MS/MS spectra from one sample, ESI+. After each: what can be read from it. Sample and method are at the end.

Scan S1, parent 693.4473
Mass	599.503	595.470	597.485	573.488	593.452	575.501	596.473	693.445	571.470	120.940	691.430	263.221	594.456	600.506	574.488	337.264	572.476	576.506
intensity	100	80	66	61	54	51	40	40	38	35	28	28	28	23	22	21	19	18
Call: Composition C37H67NaO8P+; not identified further. Retention 482 s.

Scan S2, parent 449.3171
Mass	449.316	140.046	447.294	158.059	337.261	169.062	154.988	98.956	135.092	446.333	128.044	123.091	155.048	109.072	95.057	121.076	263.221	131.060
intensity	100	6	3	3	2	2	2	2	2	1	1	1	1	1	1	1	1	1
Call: Small ions: 135.092 C8H11N2+, 131.060 C8H7N2+, 123.091 C7H11N2+, 121.076 C7H9N2+. Retention 348 s.

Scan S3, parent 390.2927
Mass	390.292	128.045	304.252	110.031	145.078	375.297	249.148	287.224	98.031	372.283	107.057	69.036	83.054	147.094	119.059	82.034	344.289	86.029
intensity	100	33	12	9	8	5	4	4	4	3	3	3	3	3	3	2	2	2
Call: No annotation. Retention 350 s.

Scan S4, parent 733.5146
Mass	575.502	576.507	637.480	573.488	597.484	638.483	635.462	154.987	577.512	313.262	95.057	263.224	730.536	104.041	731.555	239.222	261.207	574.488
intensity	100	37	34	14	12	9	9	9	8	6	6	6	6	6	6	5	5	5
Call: Tentative formulas, best first: C38H74N2O9P+, score 0.09. Retention 447 s.

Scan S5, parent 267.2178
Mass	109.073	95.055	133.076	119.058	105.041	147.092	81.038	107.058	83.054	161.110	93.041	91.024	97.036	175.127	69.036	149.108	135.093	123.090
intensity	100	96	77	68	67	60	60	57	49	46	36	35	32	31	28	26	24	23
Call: No annotation. Retention 350 s.

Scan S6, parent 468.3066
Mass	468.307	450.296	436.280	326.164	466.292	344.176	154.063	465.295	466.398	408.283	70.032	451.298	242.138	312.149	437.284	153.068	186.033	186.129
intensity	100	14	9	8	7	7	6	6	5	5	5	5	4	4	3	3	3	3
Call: Precursor loses H2O to 450.296, CH4O to 436.280, C2H4O2 to 408.283. Retention 374 s.

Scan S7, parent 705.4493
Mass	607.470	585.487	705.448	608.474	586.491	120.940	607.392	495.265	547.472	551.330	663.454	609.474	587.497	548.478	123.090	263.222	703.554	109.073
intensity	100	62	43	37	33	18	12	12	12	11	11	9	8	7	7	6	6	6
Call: Probably PA 35:4, C38H67O8P, as [M+Na]+. Retention 476 s.
Peak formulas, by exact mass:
263.222 = C14H31O4+
585.487 = C36H66NaO4+
607.470 = C38H64NaO4+ (loss of H3PO4)

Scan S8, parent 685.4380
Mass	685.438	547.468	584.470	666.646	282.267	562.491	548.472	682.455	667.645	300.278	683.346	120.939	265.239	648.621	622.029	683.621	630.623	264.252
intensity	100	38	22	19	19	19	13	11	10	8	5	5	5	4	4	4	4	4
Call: No annotation. Retention 542 s.

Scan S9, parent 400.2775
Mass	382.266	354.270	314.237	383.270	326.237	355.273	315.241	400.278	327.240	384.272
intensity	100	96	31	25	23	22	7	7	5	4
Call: Precursor loses H2O to 382.266, CH2O2 to 354.270. Retention 348 s.

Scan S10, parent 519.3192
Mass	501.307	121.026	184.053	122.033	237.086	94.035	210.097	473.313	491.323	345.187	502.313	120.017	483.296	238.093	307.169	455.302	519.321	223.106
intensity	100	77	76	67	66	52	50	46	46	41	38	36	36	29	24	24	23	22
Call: Precursor loses H2O to 501.307, CO to 491.323, 2 H2O to 483.296, CH2O2 to 473.313. Retention 343 s.

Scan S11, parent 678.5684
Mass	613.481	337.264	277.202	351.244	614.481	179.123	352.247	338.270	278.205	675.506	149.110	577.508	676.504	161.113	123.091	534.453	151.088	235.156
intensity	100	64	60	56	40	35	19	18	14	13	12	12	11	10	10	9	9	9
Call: No annotation. Retention 438 s.

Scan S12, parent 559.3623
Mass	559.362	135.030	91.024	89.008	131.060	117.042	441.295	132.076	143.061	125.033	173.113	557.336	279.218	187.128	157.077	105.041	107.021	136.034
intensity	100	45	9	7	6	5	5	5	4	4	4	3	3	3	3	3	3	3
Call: Small ions: 143.061 C9H7N2+, 131.060 C8H7N2+. Retention 346 s.

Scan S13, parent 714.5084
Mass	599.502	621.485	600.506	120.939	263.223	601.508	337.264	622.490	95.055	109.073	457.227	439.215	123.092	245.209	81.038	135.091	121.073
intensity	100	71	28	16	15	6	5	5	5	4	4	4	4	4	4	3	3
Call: Best ion formula, uncertain: C39H73NO8P+. Likely class: Glycerophospholipids. This ion alone may not settle the call. Retention 485 s.
Peak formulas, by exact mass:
263.223 = C14H31O4+
621.485 = C34H70O7P+ (loss of C5H3NO)

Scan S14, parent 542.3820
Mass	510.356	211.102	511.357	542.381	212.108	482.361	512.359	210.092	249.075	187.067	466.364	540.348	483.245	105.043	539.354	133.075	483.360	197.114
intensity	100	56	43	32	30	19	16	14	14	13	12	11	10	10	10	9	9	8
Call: Precursor loses CH4O to 510.356, C2H4O2 to 482.361. Small ions: 133.075 C8H9N2+. Retention 358 s.

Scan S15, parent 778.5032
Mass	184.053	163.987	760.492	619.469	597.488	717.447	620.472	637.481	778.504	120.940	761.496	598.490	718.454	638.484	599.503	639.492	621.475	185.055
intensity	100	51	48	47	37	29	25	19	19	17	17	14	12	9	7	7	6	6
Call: Best ion formula, uncertain: C43H73NO9P+. Retention 384 s.
Peak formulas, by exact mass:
599.503 = C39H67O4+
639.492 = C41H68O3P+
717.447 = C41H66O8P+ (loss of C2H7NO)
760.492 = C43H71NO8P+ (loss of H2O)
778.504 = C43H73NO9P+ precursor

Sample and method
Source: Agaricus semotus
Mass spectrometer: impact HD
Extract: methanol
Material: mushroom fruiting body tissue
Setting: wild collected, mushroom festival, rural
Dataset: Mount Pisgah Mushrooms 2019 Samples
